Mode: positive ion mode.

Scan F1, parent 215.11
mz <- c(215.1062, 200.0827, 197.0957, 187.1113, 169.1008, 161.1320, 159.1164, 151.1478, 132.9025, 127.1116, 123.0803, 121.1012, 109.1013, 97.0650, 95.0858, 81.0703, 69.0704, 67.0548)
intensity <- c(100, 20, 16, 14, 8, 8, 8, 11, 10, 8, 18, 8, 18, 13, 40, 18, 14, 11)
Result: Low-mass fragments fit 151.1478 C11H19+, 127.1116 C8H15O+, 123.0803 C8H11O+, 109.1013 C8H13+, 97.0650 C6H9O+, 95.0858 C7H11+. No confident formula. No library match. Retention time: 42.2 min.

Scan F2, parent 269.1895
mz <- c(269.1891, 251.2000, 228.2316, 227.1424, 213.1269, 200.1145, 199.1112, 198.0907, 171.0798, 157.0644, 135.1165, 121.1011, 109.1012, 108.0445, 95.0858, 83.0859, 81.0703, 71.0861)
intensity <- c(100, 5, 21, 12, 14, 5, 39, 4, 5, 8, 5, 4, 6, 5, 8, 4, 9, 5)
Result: Low-mass fragments fit 171.0798 C12H11O+, 135.1165 C10H15+, 109.1012 C8H13+, 95.0858 C7H11+. No confident formula. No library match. Retention time: 42.2 min.

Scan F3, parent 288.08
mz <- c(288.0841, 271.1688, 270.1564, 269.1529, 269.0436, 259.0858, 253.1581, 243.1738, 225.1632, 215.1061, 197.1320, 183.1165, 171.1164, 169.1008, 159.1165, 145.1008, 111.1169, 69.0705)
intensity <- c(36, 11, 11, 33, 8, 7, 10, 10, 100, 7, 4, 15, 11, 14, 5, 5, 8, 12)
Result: Low-mass fragments fit 171.1164 C13H15+, 169.1008 C13H13+, 145.1008 C11H13+. No confident formula. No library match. Retention time: 42.2 min.

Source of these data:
Species: Aspergillus wentii
Mass spectrometer: Q Exactive
Dataset: FAC-MS A terreus
